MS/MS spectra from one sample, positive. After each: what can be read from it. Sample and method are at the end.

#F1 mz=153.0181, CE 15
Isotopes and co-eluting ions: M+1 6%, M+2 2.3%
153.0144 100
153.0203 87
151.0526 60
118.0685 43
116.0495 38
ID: Composition C7H5O4+; not identified further. Possibly formed in the source. Eluted at 303 s.

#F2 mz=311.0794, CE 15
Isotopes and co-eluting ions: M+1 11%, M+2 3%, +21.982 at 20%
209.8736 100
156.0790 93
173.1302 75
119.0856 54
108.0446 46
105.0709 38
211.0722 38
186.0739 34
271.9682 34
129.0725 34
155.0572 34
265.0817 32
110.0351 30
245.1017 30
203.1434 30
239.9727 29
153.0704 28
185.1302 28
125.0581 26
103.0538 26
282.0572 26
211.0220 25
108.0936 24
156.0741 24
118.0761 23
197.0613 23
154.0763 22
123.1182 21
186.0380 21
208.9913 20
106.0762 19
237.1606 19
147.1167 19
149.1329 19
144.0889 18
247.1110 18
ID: Tentative composition C12H15N4O4S+. A better scan would help confirm this. (p = 0.83). Eluted at 341 s.
Peak assignments: 103.0538 = C8H7+ | 105.0709 = C8H9+ | 108.0446 = C6H6NO+ | 110.0351 = C4H4N3O+ | 119.0856 = C9H11+ | 123.1182 = C9H15+ | 155.0572 = C5H7N4O2+ | 186.0380 = C11H8NS+ | 208.9913 = C9H5O4S+ | 211.0722 = C9H11N2O4+ | 245.1017 = C12H13N4O2+ loss of H2O2S

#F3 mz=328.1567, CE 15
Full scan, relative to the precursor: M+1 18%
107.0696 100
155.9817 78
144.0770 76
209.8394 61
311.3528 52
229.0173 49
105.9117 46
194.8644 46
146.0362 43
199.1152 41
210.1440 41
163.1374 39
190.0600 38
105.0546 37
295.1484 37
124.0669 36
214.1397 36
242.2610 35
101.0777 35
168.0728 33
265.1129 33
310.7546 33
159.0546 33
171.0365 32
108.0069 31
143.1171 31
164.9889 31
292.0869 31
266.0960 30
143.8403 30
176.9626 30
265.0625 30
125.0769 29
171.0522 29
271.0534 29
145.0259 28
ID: Precursor loses C5H7NO3 to 199.1152, C8H13NO5 to 125.0769. Fragments with one fitting formula: 107.0696 C4H11O3+, 105.0546 C4H9O3+. Eluted at 282 s.

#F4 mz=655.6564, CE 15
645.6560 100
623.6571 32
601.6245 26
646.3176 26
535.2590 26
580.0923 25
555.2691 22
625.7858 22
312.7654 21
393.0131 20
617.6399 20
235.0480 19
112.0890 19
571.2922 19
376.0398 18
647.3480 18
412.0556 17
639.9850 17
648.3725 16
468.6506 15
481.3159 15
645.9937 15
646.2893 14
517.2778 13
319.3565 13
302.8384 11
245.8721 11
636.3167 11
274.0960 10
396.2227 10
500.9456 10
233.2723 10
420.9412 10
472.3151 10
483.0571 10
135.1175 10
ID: Fragments with one fitting formula: 135.1175 C10H15+. The spectrum may be mixed. Eluted at 246 s.

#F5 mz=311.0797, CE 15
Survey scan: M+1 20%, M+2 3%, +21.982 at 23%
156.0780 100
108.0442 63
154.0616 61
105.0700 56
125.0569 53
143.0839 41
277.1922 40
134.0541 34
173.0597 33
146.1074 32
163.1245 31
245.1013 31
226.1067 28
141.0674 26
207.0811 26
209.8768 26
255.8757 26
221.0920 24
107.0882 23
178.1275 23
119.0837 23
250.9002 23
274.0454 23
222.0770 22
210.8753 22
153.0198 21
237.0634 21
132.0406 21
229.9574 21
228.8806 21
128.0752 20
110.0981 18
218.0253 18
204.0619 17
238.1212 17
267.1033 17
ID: [M+H]+ of C12H14N4O4S; best candidate, uncertain: Sulfadimethoxine, COc1cc(NS(=O)(=O)c2ccc(N)cc2)nc(OC)n1. Eluted at 195 s.

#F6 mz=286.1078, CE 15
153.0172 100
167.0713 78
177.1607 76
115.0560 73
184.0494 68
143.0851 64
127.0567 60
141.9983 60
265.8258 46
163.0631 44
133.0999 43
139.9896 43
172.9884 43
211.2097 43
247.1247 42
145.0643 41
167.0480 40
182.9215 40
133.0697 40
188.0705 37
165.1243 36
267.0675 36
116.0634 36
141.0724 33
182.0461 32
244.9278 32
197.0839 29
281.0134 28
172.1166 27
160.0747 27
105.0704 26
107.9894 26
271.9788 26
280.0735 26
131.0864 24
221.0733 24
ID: Tentative composition C16H16NO4+. Some main peaks are unassigned, so the spectrum may be mixed. Eluted at 196 s.

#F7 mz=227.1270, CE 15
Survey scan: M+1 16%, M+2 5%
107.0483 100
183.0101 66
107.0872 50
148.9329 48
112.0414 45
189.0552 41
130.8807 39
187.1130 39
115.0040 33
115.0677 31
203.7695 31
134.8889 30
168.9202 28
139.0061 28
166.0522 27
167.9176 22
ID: Tentative composition C12H19O4+. A better scan would help confirm this. Some main peaks are unassigned, so the spectrum may be mixed. Eluted at 307 s.

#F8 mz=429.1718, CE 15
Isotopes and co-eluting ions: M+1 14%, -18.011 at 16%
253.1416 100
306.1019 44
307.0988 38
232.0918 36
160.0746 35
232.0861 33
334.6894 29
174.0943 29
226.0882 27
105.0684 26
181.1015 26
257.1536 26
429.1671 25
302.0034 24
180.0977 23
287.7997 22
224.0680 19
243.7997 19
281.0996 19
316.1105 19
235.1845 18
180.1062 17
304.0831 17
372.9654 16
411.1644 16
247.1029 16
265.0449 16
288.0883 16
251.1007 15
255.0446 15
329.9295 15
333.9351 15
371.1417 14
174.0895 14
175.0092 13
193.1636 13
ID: Precursor loses H2O to 411.1644, C6H8O6 to 253.1416, C12H20O10 to 105.0684. Eluted at 316 s.

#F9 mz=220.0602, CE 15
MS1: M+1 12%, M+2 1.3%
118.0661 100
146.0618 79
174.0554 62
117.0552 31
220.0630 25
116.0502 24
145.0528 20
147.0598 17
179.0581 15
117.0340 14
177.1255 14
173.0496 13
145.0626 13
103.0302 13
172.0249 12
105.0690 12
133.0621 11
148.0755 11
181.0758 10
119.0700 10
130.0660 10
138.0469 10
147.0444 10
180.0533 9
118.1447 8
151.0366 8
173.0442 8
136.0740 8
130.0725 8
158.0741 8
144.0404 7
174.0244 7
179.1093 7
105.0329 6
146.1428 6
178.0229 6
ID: Tentative composition C11H10NO4+. (p = 0.84). Eluted at 139 s.
Peak assignments: 105.0329 = C7H5O+ | 105.0690 = C8H9+ | 116.0502 = C8H6N+ | 117.0340 = C8H5O+ | 118.0661 = C8H8N+ | 130.0660 = C9H8N+ loss of C2H2O4 | 147.0444 = C9H7O2+ loss of C2H3NO2 | 148.0755 = C9H10NO+ loss of C2O3 | 174.0554 = C10H8NO2+ loss of CH2O2 | 220.0630 = C11H10NO4+ precursor

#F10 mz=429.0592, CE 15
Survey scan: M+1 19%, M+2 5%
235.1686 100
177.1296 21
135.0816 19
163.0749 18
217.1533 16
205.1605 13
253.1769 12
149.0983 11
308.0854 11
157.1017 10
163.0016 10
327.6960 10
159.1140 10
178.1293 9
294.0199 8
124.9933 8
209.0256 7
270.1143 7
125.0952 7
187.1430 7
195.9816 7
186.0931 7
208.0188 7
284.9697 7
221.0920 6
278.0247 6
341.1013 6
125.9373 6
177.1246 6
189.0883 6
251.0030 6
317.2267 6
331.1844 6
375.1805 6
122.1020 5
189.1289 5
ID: Fragments with one fitting formula: 157.1017 C12H13+, 135.0816 C9H11O+. Eluted at 175 s.

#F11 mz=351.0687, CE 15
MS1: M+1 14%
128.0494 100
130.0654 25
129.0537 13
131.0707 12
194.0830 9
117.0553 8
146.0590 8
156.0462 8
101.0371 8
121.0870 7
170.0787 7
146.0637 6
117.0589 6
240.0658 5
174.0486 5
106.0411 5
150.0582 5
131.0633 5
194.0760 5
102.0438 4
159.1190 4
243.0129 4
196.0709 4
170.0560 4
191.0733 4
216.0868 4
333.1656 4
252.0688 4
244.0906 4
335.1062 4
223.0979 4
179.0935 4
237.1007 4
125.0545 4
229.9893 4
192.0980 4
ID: Fragments with one fitting formula: 130.0654 C9H8N+, 128.0494 C9H6N+, 117.0553 C5H9O3+. Commonly read as 130.0654 (indole methylene), though other structures fit. Eluted at 158 s.

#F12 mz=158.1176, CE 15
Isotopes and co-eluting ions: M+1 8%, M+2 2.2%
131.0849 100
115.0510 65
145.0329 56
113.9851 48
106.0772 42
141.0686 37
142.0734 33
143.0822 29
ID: Tentative composition C8H16NO2+. Some main peaks are unassigned, so the spectrum may be mixed. Eluted at 170 s.

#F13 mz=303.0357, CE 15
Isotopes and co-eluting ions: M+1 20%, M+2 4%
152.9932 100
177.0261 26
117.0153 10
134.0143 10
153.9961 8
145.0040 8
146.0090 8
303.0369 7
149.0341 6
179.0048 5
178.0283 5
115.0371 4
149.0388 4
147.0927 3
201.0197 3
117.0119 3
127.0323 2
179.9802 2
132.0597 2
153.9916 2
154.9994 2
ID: Candidate ion formulas, none certain: C10H11F3KN2O3+ (97% of fragment height). Eluted at 283 s.

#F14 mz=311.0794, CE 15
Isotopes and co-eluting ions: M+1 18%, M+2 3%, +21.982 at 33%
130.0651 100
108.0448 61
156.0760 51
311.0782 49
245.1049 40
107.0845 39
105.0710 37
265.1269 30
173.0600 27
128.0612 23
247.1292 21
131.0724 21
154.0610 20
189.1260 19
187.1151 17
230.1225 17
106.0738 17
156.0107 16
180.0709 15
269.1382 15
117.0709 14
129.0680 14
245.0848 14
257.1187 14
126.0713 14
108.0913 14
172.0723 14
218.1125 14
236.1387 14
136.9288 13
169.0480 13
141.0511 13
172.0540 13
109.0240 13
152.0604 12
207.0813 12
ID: [M+H]+ of C12H14N4O4S; best candidate, uncertain: Sulfadimethoxine, COc1cc(NS(=O)(=O)c2ccc(N)cc2)nc(OC)n1. (p = 0.57). Eluted at 260 s.
Structure candidates for C12H14N4O4S [M+H]+, most likely first: 0.57 Sulfadimethoxine, COc1cc(NS(=O)(=O)c2ccc(N)cc2)nc(OC)n1 | 0.43 something else
Peak assignments: 105.0710 = C8H9+ | 107.0845 = C8H11+ | 108.0448 = C6H6NO+ | 117.0709 = C9H9+ | 130.0651 = C9H8N+ | 154.0610 = C6H8N3O2+ | 156.0107 = C6H6NO2S+ | 156.0760 = C6H10N3O2+ | 172.0540 = C6H10N3OS+ | 172.0723 = C6H10N3O3+ | 245.1049 = C12H13N4O2+ loss of H2O2S | 311.0782 = C12H15N4O4S+ precursor

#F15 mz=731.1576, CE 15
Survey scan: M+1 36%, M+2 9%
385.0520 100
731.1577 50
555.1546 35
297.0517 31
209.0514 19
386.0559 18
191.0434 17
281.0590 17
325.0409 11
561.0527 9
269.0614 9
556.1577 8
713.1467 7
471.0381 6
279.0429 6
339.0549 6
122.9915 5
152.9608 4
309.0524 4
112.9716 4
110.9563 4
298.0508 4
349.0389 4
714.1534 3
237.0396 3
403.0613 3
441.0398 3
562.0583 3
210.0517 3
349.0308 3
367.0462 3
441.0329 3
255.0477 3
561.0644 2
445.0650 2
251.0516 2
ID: Candidate ion formulas, none certain: C32H31N2O18+ (92% of fragment height); C29H35N2O18S+ (94% of fragment height). The first would be C32H30N2O18 as [M+H]+. Assuming C32H31N2O18+: fragments: 713.1467 C32H29N2O17+, 561.0527 C24H17O16+, 297.0517 C15H9N2O5+, 122.9915 C2H3O6+. Eluted at 279 s.

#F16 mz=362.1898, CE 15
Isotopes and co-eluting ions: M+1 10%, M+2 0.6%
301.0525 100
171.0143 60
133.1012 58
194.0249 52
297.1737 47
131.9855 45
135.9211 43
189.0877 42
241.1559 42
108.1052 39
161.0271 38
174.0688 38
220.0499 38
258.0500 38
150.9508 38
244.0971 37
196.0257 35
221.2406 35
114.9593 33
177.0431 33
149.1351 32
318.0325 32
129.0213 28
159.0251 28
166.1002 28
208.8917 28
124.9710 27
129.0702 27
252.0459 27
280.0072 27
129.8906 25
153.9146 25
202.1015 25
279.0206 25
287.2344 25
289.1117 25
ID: Fragments with one fitting formula: 133.1012 C10H13+, 129.0702 C10H9+. Eluted at 221 s.

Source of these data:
MS platform: Waters SYNAPT G2-S
